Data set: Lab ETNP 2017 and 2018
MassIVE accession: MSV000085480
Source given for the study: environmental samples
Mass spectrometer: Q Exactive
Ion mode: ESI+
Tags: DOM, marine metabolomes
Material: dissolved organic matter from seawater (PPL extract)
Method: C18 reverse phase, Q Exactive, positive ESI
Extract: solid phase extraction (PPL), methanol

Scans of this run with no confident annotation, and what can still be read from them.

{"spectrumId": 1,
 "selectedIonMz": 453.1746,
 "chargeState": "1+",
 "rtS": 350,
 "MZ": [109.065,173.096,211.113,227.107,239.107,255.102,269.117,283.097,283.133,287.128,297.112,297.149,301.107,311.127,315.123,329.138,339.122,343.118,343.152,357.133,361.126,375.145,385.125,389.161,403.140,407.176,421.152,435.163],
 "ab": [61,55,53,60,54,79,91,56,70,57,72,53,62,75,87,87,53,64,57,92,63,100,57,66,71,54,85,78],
 "assignment": ["C7H9O+","C12H13O+","C15H15O+","C15H15O2+","C16H15O2+","C16H15O3+","C17H17O3+","","C18H19O3+","C17H19O4+","","C19H21O3+","C17H17O5+","C19H19O4+","C18H19O5+","C19H21O5+","C20H19O5+","C19H19O6+","","C20H21O6+ (loss of C2H8O4)","","C20H23O7+ (loss of C2H6O3)","","C21H25O7+ (loss of CH2O2 + H2O)","C21H23O8+ (loss of CH6O2)","","",""]}
Interpretation: Likely formula C22H28O10 ([M+H]+, ion C22H29O10+).

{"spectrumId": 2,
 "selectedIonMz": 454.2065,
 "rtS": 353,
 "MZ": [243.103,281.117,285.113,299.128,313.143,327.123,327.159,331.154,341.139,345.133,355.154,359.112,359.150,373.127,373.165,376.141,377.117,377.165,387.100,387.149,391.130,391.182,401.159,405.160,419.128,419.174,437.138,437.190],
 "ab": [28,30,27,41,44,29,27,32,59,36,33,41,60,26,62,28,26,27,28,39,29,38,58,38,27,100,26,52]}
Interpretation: Likely formula C22H28O9 ([M+NH4]+, ion C22H32NO9+).

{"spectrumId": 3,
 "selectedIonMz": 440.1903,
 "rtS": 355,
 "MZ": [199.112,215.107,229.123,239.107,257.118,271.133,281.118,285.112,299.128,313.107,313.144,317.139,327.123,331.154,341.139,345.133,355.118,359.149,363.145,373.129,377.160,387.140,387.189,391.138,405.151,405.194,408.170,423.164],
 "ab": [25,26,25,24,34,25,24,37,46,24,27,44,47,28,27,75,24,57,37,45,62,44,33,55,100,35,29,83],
 "assignment": ["C14H15O+","C14H15O2+","C15H17O2+","C16H15O2+","C16H17O3+","C17H19O3+","C18H17O3+","","C18H19O4+","C18H17O5+","C19H21O4+","C18H21O5+","C19H19O5+","C19H23O5+","C20H21O5+ (loss of CH9NO4)","C19H21O6+ (loss of C2H9NO3)","C20H19O6+ (loss of CH11NO3)","C20H23O6+ (loss of CH7NO3)","C19H23O7+ (loss of C2H7NO2)","C20H21O7+ (loss of CH9NO2)","C20H25O7+ (loss of CH5NO2)","","C18H29NO8+•","C20H23O8+ (loss of CH7NO)","","","","C21H27O9+ (loss of NH3)"]}
Interpretation: Composition C21H30NO9+; not identified further.

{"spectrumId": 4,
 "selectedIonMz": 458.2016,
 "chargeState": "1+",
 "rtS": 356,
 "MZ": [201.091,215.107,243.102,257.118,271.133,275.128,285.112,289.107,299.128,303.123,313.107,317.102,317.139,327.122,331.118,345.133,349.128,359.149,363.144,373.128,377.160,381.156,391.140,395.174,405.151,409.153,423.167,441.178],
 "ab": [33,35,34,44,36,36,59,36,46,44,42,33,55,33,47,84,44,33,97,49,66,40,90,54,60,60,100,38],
 "assignment": ["C13H13O2+","C14H15O2+","C15H15O3+","","","C16H19O4+","","","C18H19O4+","","C18H17O5+","","C18H21O5+","C19H19O5+","C18H19O6+","C19H21O6+","C18H21O7+","C20H23O6+ (loss of CH9NO4)","C19H23O7+ (loss of C2H9NO3)","C20H21O7+ (loss of CH11NO3)","C20H25O7+ (loss of CH7NO3)","","C20H23O8+ (loss of CH9NO2)","","","","",""]}
Interpretation: Likely formula C21H28O10 ([M+NH4]+, ion C21H32NO10+).

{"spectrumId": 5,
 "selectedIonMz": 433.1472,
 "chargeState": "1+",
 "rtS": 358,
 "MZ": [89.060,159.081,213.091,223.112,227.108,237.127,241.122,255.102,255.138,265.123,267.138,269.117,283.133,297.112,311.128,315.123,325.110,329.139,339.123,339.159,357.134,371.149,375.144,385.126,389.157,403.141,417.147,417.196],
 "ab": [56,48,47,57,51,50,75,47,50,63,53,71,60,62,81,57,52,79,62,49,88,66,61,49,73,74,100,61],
 "assignment": ["C4H9O2+","C11H11O+","C14H13O2+","C16H15O+","C15H15O2+","C17H17O+","C16H17O2+","C16H15O3+","C17H19O2+","C18H17O2+","C18H19O2+","C17H17O3+","C18H19O3+","C18H17O4+","C19H19O4+","C18H19O5+","","C19H21O5+","C20H19O5+ (loss of H7NaO4)","","C20H21O6+ (loss of H5NaO3)","","C20H23O7+ (loss of H3NaO2)","C19H22NaO7+ (loss of CH4O2)","C19H26NaO7+ (loss of CO2)","","",""]}
Interpretation: Likely formula C20H26O9 ([M+Na]+, ion C20H26NaO9+). This ion alone may not settle the call.

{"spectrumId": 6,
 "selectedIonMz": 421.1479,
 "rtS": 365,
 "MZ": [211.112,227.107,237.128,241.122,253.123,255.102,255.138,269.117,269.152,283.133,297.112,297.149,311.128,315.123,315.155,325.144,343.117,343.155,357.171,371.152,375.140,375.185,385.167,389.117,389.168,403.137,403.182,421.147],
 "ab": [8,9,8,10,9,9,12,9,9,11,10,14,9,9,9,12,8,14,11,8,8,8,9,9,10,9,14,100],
 "assignment": ["C15H15O+","C15H15O2+","","C16H17O2+","C17H17O2+","C16H15O3+","C17H19O2+","C17H17O3+","","C18H19O3+","C18H17O4+","C19H21O3+","C19H19O4+","C18H19O5+","","C20H21O4+ (loss of CH4O5)","C19H19O6+ (loss of C2H6O3)","C20H23O5+ (loss of CH2O4)","","","","","","","","","","precursor"]}
Interpretation: Composition C21H25O9+; not identified further. A better scan would help confirm this.

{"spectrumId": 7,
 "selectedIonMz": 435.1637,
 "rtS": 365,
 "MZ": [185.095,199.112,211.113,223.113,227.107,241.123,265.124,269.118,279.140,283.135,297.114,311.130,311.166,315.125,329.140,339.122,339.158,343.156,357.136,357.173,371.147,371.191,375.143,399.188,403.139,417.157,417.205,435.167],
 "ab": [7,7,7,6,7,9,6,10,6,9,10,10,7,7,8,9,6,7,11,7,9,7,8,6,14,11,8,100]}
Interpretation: Ion formula probably C22H27O9+. A better scan would help confirm this.

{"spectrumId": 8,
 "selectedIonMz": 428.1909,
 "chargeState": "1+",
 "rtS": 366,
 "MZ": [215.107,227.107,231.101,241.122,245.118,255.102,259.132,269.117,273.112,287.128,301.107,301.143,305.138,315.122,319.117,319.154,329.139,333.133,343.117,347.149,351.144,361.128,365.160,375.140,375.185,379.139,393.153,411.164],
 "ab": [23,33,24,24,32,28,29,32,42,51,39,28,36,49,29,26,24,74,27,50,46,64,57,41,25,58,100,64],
 "assignment": ["C14H15O2+","C15H15O2+","C14H15O3+","","C15H17O3+","","C16H19O3+","C17H17O3+","","C17H19O4+","C17H17O5+","C18H21O4+","C17H21O5+","C18H19O5+","C17H19O6+","C18H23O5+","C19H21O5+ (loss of CH9NO4)","C18H21O6+ (loss of C2H9NO3)","C19H19O6+ (loss of CH11NO3)","C19H23O6+ (loss of CH7NO3)","C18H23O7+ (loss of C2H7NO2)","C19H21O7+ (loss of CH9NO2)","C19H25O7+ (loss of CH5NO2)","","","C19H23O8+ (loss of CH7NO)","","C20H27O9+ (loss of NH3)"]}
Interpretation: Likely formula C20H26O9 ([M+NH4]+, ion C20H30NO9+).
